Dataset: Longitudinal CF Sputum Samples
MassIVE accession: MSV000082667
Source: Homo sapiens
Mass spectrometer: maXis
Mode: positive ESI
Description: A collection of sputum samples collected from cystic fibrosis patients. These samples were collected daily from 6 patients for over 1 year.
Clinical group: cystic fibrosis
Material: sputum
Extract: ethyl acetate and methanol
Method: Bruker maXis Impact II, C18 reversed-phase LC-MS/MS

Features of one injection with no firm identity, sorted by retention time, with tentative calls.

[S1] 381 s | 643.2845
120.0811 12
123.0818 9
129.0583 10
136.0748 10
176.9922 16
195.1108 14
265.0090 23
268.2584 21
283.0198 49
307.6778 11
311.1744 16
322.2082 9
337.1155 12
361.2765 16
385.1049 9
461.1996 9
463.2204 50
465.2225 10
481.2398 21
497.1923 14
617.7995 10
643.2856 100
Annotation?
Losses from the precursor: C6H12O6 to 463.2204. By mass alone: 120.0811 C8H10N+.

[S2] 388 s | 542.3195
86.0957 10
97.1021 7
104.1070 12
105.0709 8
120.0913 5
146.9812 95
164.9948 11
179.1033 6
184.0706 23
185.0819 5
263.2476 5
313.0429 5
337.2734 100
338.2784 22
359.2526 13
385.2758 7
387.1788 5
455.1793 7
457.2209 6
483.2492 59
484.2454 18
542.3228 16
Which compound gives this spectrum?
Best ion formula, uncertain: C26H50NNaO7P+. Class: Glycerophospholipids. Confidence 0.57.
Annotated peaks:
- 542.3228: C26H50NNaO7P+ precursor
- 484.2454: C22H40NNaO7P+
- 483.2492: C23H41NaO7P+
- 337.2734: C21H37O3+
- 179.1033: C9H16NaO2+
- 146.9812: C2H5NaO4P+
- 104.1070: C5H14NO+
- 86.0957: C5H12N+

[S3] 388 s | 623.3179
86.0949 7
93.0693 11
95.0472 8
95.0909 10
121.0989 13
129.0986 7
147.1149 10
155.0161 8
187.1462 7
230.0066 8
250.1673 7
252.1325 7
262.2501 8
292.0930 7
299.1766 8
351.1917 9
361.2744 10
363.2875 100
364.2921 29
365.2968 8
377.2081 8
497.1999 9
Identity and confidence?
A weak lead: LPI 20:3, C29H51O12P, [M+H]+. A better scan would help confirm this. Confidence 0.54.
Annotated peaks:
- 377.2081: C18H34O6P+
- 363.2875: C23H39O3+
- 361.2744: C23H37O3+
- 351.1917: C16H32O6P+
- 299.1766: C16H28O3P+
- 93.0693: C7H9+

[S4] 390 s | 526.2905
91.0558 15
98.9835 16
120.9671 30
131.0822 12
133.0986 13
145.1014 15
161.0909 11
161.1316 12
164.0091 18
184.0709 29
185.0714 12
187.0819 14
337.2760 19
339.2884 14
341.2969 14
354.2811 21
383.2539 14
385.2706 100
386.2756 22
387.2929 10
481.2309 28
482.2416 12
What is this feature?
The ion is C27H45NO7P+.

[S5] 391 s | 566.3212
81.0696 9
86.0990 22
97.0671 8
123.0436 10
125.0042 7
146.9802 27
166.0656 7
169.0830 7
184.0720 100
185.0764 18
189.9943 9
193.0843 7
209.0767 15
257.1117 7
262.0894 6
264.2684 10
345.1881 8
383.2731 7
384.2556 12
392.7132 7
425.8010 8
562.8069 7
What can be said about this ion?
Best ion formula, uncertain: C28H50NNaO7P+. Confidence 0.58.
Annotated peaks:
- 264.2684: C18H34N+
- 193.0843: C9H14NaO3+
- 169.0830: C7H14NaO3+
- 166.0656: C12H8N+
- 123.0436: C7H7O2+
- 81.0696: C6H9+

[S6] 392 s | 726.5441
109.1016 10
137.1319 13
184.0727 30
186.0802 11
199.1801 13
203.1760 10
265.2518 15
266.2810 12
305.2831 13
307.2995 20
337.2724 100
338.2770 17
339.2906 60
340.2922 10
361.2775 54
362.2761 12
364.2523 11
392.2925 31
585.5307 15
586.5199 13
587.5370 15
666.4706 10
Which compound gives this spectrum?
Best ion formula, uncertain: C41H77NO7P+. Class: Glycerophospholipids. Confidence 0.79.
Annotated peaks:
- 587.5370: C39H71O3+
- 586.5199: C38H68NO3+
- 361.2775: C26H35N+•
- 339.2906: C21H39O3+
- 337.2724: C21H37O3+
- 307.2995: C21H39O+
- 305.2831: C21H37O+
- 265.2518: C18H33O+
- 137.1319: C10H17+
- 109.1016: C8H13+

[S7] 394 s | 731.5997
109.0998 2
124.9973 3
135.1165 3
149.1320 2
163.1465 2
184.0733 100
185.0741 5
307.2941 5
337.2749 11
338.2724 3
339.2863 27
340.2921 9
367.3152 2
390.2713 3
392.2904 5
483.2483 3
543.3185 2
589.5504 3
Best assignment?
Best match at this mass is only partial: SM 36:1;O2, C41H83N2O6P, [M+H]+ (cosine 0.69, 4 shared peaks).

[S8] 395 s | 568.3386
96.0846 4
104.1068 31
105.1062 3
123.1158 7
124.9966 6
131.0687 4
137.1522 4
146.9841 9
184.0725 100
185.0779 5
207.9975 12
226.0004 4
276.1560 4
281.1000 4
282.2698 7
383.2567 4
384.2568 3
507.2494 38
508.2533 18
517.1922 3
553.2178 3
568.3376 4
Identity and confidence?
A weak lead: LPC 22:6, C30H50NO7P, [M+H]+. Confidence 0.60.
Annotated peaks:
- 568.3376: C30H51NO7P+ precursor
- 146.9841: C4H4O4P+
- 123.1158: C9H15+
- 104.1068: C5H14NO+

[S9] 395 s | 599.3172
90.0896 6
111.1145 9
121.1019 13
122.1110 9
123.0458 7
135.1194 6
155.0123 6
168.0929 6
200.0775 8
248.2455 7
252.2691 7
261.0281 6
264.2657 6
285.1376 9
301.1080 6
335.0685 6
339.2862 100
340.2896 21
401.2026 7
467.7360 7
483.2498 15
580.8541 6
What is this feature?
Best ion formula, uncertain: C27H52O12P+. A better scan would help confirm this.

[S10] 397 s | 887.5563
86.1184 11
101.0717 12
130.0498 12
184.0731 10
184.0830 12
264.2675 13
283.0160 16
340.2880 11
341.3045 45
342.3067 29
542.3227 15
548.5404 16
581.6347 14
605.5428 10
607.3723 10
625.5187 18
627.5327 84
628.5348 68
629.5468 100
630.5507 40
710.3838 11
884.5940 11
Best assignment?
A weak lead: PI 36:1, C45H85O13P, [M+Na]+. A better scan would help confirm this. Confidence 0.61.
Annotated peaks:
- 607.3723: C32H57NaO7P+
- 341.3045: C21H41O3+

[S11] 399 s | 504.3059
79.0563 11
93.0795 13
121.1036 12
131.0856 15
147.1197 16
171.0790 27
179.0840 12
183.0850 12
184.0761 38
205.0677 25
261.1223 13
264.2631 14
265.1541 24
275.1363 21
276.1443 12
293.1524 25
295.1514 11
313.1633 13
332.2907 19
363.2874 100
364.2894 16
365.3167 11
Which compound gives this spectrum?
Best ion formula, uncertain: C25H47NO7P+.

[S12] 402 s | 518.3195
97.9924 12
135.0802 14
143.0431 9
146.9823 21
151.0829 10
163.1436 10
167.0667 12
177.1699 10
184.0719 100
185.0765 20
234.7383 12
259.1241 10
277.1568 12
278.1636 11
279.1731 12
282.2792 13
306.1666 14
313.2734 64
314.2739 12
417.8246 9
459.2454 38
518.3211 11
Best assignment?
Best ion formula, uncertain: C24H50NNaO7P+. Class: Glycerophospholipids. Confidence 0.58.
Annotated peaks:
- 518.3211: C24H50NNaO7P+ precursor
- 459.2454: C21H41NaO7P+
- 313.2734: C19H37O3+
- 282.2792: C18H36NO+
- 167.0667: C7H12NaO3+
- 146.9823: C2H5NaO4P+
- 135.0802: C9H11O+

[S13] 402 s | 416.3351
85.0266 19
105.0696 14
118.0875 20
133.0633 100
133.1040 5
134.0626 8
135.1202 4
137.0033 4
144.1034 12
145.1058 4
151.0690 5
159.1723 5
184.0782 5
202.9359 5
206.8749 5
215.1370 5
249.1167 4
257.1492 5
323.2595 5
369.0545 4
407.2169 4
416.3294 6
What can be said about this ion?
Best ion formula, uncertain: C23H46NO5+. A better scan would help confirm this.

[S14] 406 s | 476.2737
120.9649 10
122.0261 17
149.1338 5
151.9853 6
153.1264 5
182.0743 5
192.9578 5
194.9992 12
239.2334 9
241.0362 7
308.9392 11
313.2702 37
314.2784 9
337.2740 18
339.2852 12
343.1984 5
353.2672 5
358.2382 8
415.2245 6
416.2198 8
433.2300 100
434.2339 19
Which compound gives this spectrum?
A weak lead: LPE 16:0, C21H44NO7P, [M+Na]+. A better scan would help confirm this. Confidence 0.69.
Annotated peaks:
- 433.2300: C19H39NaO7P+
- 353.2672: C19H38NaO4+
- 339.2852: C19H40NaO3+
- 153.1264: C10H17O+

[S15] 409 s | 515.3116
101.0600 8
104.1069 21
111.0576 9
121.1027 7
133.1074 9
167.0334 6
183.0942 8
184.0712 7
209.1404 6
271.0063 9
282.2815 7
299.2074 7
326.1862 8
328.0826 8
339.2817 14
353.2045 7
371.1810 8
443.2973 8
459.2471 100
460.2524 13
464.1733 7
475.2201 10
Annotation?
Losses from the precursor: C6H8O6 to 339.2817. By mass alone: 104.1069 C5H14NO+, 101.0600 C5H9O2+.
